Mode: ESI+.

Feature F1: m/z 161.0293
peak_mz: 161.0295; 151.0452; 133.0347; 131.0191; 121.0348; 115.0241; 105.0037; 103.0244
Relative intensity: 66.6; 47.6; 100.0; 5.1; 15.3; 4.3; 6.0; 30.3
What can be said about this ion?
Likely magnesium adduct ion: MgC4H9O5+. RT = 0.8 min

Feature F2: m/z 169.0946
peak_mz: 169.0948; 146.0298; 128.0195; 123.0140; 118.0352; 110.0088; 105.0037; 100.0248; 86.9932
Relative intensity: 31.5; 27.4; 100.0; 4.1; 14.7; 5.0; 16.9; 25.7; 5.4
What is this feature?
Likely magnesium adduct ion: MgC7H15NO2+. RT = 0.9 min

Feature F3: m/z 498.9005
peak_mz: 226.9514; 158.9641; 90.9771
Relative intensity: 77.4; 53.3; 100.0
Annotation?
Likely salt cluster ion: C7H3O10F6Na6+. RT = 0.9 min

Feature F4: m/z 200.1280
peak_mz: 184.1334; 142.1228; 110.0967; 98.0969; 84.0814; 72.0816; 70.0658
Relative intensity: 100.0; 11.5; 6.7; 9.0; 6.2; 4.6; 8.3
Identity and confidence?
The ion is C10H18NO3+. RT = 0.6 min

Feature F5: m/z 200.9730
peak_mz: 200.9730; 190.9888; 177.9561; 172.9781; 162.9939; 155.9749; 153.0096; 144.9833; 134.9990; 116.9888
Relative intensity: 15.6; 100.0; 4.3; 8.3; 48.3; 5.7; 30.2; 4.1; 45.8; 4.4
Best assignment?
Likely calcium adduct ion: CaC8H3NO3+. RT = 0.8 min

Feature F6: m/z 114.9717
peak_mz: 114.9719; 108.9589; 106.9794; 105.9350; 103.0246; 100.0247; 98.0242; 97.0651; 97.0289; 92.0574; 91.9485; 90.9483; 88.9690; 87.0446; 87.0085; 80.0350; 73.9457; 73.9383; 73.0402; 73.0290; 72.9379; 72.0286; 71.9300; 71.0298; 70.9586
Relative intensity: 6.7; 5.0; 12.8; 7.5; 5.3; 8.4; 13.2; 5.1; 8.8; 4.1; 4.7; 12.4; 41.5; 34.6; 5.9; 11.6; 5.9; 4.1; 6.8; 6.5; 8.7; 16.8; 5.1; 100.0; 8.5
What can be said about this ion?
No formula scored well. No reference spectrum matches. RT = 0.8 min

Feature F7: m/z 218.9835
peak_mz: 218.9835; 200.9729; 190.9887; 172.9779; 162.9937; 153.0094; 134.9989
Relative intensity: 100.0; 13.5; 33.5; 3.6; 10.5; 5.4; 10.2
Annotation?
Likely calcium adduct ion: CaC8H5NO4+. RT = 0.8 min

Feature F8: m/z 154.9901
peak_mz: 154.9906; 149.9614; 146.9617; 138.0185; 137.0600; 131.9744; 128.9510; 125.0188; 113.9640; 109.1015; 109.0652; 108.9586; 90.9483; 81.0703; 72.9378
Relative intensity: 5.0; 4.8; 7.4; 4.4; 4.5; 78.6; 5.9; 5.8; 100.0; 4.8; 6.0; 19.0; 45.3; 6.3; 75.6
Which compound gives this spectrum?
Likely inorganic or metal-containing ion. RT = 0.8 min

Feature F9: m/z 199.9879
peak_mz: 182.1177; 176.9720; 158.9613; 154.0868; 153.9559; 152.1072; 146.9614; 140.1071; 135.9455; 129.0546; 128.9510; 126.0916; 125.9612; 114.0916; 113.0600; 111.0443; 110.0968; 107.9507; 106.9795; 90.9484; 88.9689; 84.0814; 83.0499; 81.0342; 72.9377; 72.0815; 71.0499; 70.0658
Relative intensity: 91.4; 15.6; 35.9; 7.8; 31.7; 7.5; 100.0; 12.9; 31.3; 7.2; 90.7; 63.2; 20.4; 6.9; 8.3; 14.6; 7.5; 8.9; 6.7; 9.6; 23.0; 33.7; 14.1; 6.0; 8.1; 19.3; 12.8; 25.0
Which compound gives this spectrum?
Likely inorganic or metal-containing ion. A better scan would help confirm this. RT = 0.8 min

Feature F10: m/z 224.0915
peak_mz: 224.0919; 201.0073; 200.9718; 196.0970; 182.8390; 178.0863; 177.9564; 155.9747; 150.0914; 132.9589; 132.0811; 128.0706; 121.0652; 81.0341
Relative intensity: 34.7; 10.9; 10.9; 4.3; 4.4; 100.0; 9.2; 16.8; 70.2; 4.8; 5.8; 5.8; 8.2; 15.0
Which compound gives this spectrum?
Ion C11H14NO4+, likely [M+H]+ of C11H13NO4; structure open. Class: Carboxylic acids and derivatives. RT = 0.6 min.
Annotated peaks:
- 224.0919: C11H14NO4+ precursor
- 196.0970: C10H14NO3+
- 178.0863: C10H12NO2+
- 150.0914: C9H12NO+
- 132.0811: C9H10N+
- 128.0706: C6H10NO2+
- 121.0652: C8H9O+
- 81.0341: C5H5O+

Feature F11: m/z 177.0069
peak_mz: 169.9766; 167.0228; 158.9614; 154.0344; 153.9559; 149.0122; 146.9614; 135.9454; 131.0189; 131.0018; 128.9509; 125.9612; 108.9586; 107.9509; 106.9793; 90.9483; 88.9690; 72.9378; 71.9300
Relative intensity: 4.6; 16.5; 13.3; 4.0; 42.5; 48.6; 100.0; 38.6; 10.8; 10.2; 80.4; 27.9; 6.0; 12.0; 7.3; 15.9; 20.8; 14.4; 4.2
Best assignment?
Likely iron adduct ion: FeC2H9N4O2+. RT = 0.8 min

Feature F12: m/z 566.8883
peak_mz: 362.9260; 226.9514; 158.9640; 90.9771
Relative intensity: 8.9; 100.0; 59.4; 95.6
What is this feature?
Likely inorganic or metal-containing ion. RT = 1.0 min

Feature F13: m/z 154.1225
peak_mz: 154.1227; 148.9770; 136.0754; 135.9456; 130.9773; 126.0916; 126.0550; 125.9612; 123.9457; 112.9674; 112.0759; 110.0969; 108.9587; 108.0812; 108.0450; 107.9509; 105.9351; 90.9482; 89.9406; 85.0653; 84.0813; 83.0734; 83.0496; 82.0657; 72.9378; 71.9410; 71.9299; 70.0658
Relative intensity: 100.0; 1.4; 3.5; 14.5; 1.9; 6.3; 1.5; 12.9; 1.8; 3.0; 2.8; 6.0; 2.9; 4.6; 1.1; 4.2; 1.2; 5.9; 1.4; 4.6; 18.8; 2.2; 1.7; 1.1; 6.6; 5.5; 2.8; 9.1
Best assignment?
The ion is C9H16NO+. RT = 0.7 min

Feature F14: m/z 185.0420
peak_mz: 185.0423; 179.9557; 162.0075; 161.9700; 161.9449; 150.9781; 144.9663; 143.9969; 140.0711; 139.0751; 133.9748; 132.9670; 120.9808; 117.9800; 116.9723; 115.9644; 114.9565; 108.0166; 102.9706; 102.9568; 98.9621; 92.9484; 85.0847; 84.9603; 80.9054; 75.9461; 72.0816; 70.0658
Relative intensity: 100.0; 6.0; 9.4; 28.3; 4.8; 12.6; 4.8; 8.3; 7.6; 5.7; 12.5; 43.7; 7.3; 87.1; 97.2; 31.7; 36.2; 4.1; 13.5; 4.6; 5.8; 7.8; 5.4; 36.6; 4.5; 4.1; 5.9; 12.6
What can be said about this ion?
Likely inorganic or metal-containing ion. RT = 0.7 min

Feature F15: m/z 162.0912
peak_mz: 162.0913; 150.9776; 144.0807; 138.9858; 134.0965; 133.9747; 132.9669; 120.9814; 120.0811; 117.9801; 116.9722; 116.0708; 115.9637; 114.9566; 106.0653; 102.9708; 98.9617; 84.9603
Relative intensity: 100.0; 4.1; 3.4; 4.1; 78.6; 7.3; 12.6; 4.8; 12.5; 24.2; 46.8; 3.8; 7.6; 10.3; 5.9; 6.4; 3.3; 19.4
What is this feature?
The ion is C10H12NO+. RT = 0.6 min

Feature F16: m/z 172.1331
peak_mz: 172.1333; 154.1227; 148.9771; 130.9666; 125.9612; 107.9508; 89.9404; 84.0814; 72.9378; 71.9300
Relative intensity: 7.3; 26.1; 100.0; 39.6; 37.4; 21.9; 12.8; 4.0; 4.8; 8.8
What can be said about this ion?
The ion is C9H18NO2+. Much of the strong signal is not assigned to this ion. RT = 0.7 min

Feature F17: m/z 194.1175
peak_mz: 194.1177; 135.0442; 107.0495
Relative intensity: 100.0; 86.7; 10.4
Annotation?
Tentatively (4-carboxyphenyl)methyl-trimethylazanium, C[N+](C)(C)Cc1ccc(C(=O)O)cc1 or a related isomer (C11H16NO2, [M]+). RT = 0.7 min.
Annotated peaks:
- 194.1177: C11H16NO2+ precursor
- 135.0442: C8H7O2+
- 107.0495: C7H7O+
Possible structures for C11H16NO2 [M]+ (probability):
- 34% (4-carboxyphenyl)methyl-trimethylazanium, C[N+](C)(C)Cc1ccc(C(=O)O)cc1
- 6% (3-carboxyphenyl)methyl-trimethylazanium, C[N+](C)(C)Cc1cccc(C(=O)O)c1
- 60% none of these

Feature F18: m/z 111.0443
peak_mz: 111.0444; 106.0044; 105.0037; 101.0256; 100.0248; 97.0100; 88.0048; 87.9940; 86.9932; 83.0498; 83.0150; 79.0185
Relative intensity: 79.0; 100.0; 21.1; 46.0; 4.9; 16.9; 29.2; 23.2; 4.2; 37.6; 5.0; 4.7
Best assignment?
Ion formula probably C6H7O2+. This spectrum alone may not be enough to confirm it. Much of the strong signal is not assigned to this ion. RT = 0.8 min

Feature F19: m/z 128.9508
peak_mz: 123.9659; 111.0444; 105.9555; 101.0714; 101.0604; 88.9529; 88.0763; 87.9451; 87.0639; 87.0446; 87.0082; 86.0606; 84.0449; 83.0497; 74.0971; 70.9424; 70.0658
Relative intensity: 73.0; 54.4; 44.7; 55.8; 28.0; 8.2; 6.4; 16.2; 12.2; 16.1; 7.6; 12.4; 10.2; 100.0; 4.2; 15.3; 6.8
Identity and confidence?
No formula scored well. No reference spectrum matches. RT = 0.7 min

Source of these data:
Organism: Streptomyces clavuligerus
Study design: Streptomyces clavuligerus wild type and strains overexpressing frr, rpsL or rpsL variants (K88E, L90K, R94G) were grown on solid media and extracted with methanol or ethyl acetate. Untargeted LC-MS/MS and molecular networking were used to find specialized metabolites, including ones from silent gene clusters.
Genotype: wild type
Strain: ATCC 27064
Data set: Streptomyces clavuligerus Lab
